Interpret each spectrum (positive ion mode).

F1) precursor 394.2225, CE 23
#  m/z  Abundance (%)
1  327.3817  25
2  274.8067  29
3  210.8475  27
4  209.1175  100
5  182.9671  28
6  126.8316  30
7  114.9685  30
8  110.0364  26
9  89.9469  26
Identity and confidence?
Ion formula probably C21H32NO6+. A better scan would help confirm this. tR 19.0 min.

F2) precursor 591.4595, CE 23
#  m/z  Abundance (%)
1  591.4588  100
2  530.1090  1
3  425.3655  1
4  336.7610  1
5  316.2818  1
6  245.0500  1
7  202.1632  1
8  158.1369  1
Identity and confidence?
Ion formula probably C34H64NaO6+. A better scan would help confirm this. tR 19.0 min.

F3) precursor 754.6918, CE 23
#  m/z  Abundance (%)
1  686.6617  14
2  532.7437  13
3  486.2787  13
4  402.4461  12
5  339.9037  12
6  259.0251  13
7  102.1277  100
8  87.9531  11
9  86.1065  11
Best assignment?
Ion formula probably C46H92NO6+. tR 18.9 min.

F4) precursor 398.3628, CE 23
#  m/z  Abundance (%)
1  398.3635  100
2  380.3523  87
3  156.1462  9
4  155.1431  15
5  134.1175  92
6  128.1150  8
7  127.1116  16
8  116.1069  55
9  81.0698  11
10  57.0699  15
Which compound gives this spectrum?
Precursor loses H2O to 380.3523. A weak lead: FA 18:1 amide of diisopropanolamine, C24H47NO3, [M+H]+. tR 19.1 min.

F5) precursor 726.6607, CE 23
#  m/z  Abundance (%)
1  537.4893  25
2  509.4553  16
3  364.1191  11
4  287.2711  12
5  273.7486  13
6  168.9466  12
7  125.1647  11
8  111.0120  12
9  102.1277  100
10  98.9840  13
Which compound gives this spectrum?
Ion formula probably C44H88NO6+. Class: Glycerolipids. tR 19.0 min.

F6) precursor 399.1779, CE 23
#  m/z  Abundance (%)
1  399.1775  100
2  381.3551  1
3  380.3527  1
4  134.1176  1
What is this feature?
Ion formula probably C21H28NaO6+. This ion alone may not settle the call. tR 19.0 min.

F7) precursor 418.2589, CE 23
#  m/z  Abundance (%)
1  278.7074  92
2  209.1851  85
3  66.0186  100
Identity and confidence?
Ion formula probably C24H36NO5+. tR 18.9 min.

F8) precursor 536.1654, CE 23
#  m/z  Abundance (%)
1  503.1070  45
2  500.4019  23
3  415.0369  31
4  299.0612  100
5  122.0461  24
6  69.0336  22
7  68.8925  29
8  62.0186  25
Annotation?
Likely siloxane background ion. A better scan would help confirm this. tR 19.0 min.

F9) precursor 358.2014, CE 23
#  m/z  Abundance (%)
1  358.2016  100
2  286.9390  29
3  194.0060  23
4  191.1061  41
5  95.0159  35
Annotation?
Ion formula probably C21H28NO4+. tR 19.0 min.

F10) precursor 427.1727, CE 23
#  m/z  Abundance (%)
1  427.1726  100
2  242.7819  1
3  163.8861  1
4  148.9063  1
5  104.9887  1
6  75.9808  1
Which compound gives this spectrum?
Ion formula probably C22H28NaO7+. A better scan would help confirm this. tR 18.9 min.

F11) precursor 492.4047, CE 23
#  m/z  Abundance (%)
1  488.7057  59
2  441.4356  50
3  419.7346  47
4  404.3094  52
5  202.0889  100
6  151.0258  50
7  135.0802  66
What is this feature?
Ion formula probably C30H54NO4+. A better scan would help confirm this. Some main peaks are unassigned, so the spectrum may be mixed. tR 19.1 min.

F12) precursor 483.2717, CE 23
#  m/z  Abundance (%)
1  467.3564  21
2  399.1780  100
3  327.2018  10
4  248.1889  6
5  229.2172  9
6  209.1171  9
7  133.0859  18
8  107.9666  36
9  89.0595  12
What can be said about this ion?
No confident formula. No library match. tR 19.0 min.

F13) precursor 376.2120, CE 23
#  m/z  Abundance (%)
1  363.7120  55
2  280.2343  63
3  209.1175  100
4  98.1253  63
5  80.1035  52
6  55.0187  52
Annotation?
Ion formula probably C21H30NO5+. A better scan would help confirm this. Some main peaks are unassigned, so the spectrum may be mixed. tR 18.9 min.

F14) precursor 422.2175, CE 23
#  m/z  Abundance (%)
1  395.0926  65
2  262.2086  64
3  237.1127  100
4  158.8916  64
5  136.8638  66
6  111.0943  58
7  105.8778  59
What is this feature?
Ion formula probably C22H32NO7+. A better scan would help confirm this. Some main peaks are unassigned, so the spectrum may be mixed. tR 19.0 min.

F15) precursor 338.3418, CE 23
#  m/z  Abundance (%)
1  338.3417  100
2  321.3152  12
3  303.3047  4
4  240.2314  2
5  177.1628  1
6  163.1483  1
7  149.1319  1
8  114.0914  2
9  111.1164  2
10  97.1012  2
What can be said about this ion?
Precursor loses NH3 to 321.3152, H2O + NH3 to 303.3047. A weak lead: FA 22:1 amide, C22H43NO, [M+H]+. tR 19.0 min.

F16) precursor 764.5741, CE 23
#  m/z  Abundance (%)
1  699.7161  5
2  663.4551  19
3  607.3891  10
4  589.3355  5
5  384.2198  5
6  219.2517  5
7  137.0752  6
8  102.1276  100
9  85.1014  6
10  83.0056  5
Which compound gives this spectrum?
No confident formula. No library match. tR 18.9 min.

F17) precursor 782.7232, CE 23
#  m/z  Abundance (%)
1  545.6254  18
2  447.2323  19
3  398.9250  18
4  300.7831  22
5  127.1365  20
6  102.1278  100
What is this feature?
Ion formula probably C48H96NO6+. tR 18.9 min.

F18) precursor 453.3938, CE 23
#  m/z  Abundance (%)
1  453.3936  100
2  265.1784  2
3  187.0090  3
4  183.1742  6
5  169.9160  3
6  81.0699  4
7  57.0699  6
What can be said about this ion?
Ion formula probably C28H53O4+. The spectrum may be mixed. tR 18.9 min.
Possible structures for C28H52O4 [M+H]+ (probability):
- didecyl cyclohexane-1,2-dicarboxylate, CCCCCCCCCCOC(=O)C1CCCCC1C(=O)OCCCCCCCCCC, p=27%
- bis(8-methylnonyl) cyclohexane-1,2-dicarboxylate, CC(C)CCCCCCCOC(=O)C1CCCCC1C(=O)OCCCCCCCC(C)C, p=7%
- bis(3,3,6-trimethylheptyl) cyclohexane-1,4-dicarboxylate, CC(C)CCC(C)(C)CCOC(=O)C1CCC(C(=O)OCCC(C)(C)CCC(C)C)CC1, p=4%
- CC(C)CCCCCCCCCOC(=O)C1CCCCC1C(=O)OCCCCCC(C)C, p=4%
- other, p=58%

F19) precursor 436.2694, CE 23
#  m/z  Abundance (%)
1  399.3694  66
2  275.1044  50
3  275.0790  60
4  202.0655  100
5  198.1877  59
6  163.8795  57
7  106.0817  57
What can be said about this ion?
Ion formula probably C24H38NO6+. Some main peaks are unassigned, so the spectrum may be mixed. tR 18.9 min.

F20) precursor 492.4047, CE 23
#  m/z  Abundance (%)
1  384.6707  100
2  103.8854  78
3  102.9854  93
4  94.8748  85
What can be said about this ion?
Ion formula probably C30H54NO4+. A better scan would help confirm this. Some main peaks are unassigned, so the spectrum may be mixed. tR 18.9 min.

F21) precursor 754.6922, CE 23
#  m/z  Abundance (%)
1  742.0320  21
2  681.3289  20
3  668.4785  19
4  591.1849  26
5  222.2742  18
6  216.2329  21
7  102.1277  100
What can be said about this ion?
Ion formula probably C46H92NO6+. tR 19.1 min.

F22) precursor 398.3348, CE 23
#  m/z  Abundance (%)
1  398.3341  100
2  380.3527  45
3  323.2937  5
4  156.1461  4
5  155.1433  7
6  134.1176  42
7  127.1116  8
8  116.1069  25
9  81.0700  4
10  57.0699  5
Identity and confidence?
Ion formula C24H45O4+; adduct and structure open. What was isolated is the M+1 isotope of that ion. The spectrum may be mixed. tR 18.9 min.

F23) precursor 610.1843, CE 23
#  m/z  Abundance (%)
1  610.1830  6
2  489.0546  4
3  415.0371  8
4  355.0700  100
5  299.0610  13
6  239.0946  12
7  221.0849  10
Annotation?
Likely siloxane background ion. tR 19.0 min.

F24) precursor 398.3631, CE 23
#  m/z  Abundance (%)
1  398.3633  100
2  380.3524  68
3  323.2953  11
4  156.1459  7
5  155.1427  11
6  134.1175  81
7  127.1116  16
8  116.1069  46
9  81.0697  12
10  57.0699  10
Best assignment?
Precursor loses H2O to 380.3524. A weak lead: FA 18:1 amide of diisopropanolamine, C24H47NO3, [M+H]+. tR 18.9 min.

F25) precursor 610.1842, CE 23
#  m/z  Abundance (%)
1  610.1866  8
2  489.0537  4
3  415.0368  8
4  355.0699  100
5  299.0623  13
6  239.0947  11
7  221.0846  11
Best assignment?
Likely siloxane background ion. tR 18.9 min.

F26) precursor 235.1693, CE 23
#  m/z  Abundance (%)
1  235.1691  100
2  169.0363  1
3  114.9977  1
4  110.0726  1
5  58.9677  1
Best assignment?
Ion formula probably C15H23O2+. tR 19.1 min.

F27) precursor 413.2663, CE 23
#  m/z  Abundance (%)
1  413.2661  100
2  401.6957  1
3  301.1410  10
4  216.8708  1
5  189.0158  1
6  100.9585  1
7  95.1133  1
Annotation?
Tentatively Dioctyl Phthalate, CCCCCCCCOC(=O)c1ccccc1C(=O)OCCCCCCCC or a related isomer (C24H38O4, [M+Na]+). Class: Benzene and substituted derivatives. tR 18.9 min.
Possible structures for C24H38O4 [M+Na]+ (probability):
- Dioctyl Phthalate, CCCCCCCCOC(=O)c1ccccc1C(=O)OCCCCCCCC, p=61%
- Diisooctyl phthalate, CC(C)CCCCCOC(=O)c1ccccc1C(=O)OCCCCCC(C)C, p=9%
- other, p=30%

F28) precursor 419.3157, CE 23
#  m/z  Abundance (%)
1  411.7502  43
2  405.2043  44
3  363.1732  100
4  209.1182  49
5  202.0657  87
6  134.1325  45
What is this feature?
Ion formula probably C26H43O4+. A better scan would help confirm this. Some main peaks are unassigned, so the spectrum may be mixed. The spectrum may be mixed. tR 18.9 min.

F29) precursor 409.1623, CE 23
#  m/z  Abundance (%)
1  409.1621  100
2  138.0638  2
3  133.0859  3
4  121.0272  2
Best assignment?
Ion formula probably C22H26NaO6+. This ion alone may not settle the call. tR 19.0 min.

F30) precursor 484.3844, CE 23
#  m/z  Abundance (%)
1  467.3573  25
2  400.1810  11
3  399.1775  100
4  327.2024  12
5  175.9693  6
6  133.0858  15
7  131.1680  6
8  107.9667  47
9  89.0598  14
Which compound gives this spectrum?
Main product ions: 467.3573 C24H51O8+, 133.0858 C6H13O3+, 89.0598 C4H9O2+. Likely formula C24H50O8 ([M+NH4]+, ion C24H54NO8+). The spectrum may be mixed. tR 18.9 min.

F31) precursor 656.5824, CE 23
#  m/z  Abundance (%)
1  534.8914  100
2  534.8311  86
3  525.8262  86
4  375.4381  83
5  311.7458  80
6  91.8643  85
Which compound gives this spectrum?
Ion formula probably C39H78NO6+. A better scan would help confirm this. Some main peaks are unassigned, so the spectrum may be mixed. tR 18.9 min.

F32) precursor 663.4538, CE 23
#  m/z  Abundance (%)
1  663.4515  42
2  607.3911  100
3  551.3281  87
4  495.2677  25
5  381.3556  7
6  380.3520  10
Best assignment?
Precursor loses C4H8 to 607.3911. Main product ions: 607.3911 C38H56O4P+, 551.3281 C34H48O4P+. Likely Tris(2,4-di-tert-butylphenyl)phosphate, CC(C)(C)c1ccc(OP(=O)(Oc2ccc(C(C)(C)C)cc2C(C)(C)C)Oc2ccc(C(C)(C)C)cc2C(C)(C)C)c(C(C)(C)C)c1 (C42H63O4P, [M+H]+). Class: Organic phosphoric acids and derivatives. tR 18.9 min.
Possible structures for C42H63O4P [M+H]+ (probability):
- Tris(2,4-di-tert-butylphenyl)phosphate, CC(C)(C)c1ccc(OP(=O)(Oc2ccc(C(C)(C)C)cc2C(C)(C)C)Oc2ccc(C(C)(C)C)cc2C(C)(C)C)c(C(C)(C)C)c1, p=78%
- other, p=22%

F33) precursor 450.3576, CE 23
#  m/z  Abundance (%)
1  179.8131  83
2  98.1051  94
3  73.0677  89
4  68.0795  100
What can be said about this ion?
Ion formula probably C27H48NO4+. Some main peaks are unassigned, so the spectrum may be mixed. tR 19.0 min.

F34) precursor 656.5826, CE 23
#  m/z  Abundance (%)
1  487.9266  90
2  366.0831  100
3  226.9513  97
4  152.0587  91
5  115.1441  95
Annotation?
Ion formula C39H78NO6+; adduct and structure open. A better scan would help confirm this. Some main peaks are unassigned, so the spectrum may be mixed. tR 19.1 min.

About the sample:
Sample origin: Homo sapiens
MS platform: Thermo Orbitrap Exploris 240
Sample: strain: HFF-hTERT fibroblasts; treatment: mock infection; material: cultured fibroblast cells; time: 72 hours post infection; infection status: Uninfected
Title: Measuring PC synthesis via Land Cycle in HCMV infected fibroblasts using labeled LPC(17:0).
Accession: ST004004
